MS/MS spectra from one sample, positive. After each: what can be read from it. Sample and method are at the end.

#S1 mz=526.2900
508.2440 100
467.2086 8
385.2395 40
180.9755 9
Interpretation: Ion formula probably C30H36N7O2+. This scan alone may not settle the call. Observed at 6.7 min.

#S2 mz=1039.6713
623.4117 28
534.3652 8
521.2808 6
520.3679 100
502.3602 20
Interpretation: Ion formula probably C52H101N2O14P2+. This scan alone may not settle the call. Much of the strong signal is not assigned to this ion. Observed at 6.9 min.

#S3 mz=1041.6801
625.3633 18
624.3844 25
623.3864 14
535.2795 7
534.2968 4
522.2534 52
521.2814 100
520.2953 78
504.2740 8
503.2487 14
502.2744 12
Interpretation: Ion formula probably C52H101N2O14P2+. The selected precursor is its M+2 isotope peak. Observed at 6.9 min.

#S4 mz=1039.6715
520.3408 90
502.3306 16
184.0736 100 C5H15NO4P+
104.1070 59 C5H14NO+
Interpretation: Ion formula probably C52H101N2O14P2+. Class: Glycerophospholipids. Confidence 0.84. Observed at 7.0 min.

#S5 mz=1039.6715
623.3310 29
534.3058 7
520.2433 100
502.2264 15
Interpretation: Ion formula probably C52H101N2O14P2+. This scan alone may not settle the call. Much of the strong signal is not assigned to this ion. Observed at 7.0 min.

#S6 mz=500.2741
457.2333 100 C21H39NaO7P+ loss of C2H5N
439.2228 14 C21H37NaO6P+ loss of C2H7NO
337.2744 10 C21H37O3+
Interpretation: Tentatively the lipid LPE 18:2 (C23H44NO7P, [M+Na]+). Confidence 0.53. Observed at 7.1 min.

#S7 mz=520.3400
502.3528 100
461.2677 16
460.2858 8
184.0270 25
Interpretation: Ion formula probably C26H51NO7P+. This scan alone may not settle the call. Much of the strong signal is not assigned to this ion. Observed at 7.3 min.

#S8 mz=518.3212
518.3232 21 C24H50NNaO7P+ (precursor)
459.2491 100 C21H41NaO7P+ loss of C3H9N
313.2743 65 C19H37O3+
146.9821 96 C2H5NaO4P+
104.1070 6 C5H14NO+
Interpretation: Tentatively the lipid LPC 16:0 (C24H50NO7P, [M+Na]+). Confidence 0.64. Observed at 7.4 min.

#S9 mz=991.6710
599.4302 28
510.3715 7
496.3624 100 C28H50NO6+
478.3560 19
Interpretation: Ion formula C48H101N2O14P2+; adduct and structure open. This scan alone may not settle the call. Confidence 0.96. Observed at 7.5 min.

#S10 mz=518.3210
518.3224 5 C24H50NNaO7P+ (precursor)
459.2486 100 C21H41NaO7P+ loss of C3H9N
313.2741 7 C19H37O3+
146.9819 10 C2H5NaO4P+
104.1069 40 C5H14NO+
Interpretation: Probably LPC 16:0, C24H50NO7P, as [M+Na]+. Confidence 0.73. Observed at 7.5 min.

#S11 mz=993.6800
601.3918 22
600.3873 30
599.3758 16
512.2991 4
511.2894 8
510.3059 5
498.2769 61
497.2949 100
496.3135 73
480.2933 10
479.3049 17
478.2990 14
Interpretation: Ion formula probably C48H101N2O14P2+. The selected precursor is its M+2 isotope peak. Confidence 0.51. Observed at 7.6 min.

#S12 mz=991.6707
599.3955 28 C28H61N2O7P2+
510.3303 7
496.2914 100
478.2925 18 C23H45NO7P+
Interpretation: Ion formula C48H101N2O14P2+; adduct and structure open. This scan alone may not settle the call. Confidence 0.96. Observed at 7.7 min.

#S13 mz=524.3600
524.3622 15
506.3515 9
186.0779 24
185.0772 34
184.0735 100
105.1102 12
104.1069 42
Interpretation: Ion formula probably C26H53NO7P+. The selected precursor is its M+2 isotope peak. Confidence 0.76. Observed at 7.8 min.

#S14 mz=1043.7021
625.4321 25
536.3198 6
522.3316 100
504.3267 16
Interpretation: Ion formula C52H105N2O14P2+; adduct and structure open. This scan alone may not settle the call. Much of the strong signal is not assigned to this ion. Observed at 7.8 min.

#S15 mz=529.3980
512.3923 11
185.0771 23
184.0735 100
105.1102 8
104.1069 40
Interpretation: By mass alone: 104.1069 C5H14NO+. Ranked ion formulas (unconfirmed): C25H58N2O7P+ (score 0.12, explains 75%). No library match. Observed at 7.9 min.

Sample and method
Species: Homo sapiens
MS platform: LTQ Velos ETD
This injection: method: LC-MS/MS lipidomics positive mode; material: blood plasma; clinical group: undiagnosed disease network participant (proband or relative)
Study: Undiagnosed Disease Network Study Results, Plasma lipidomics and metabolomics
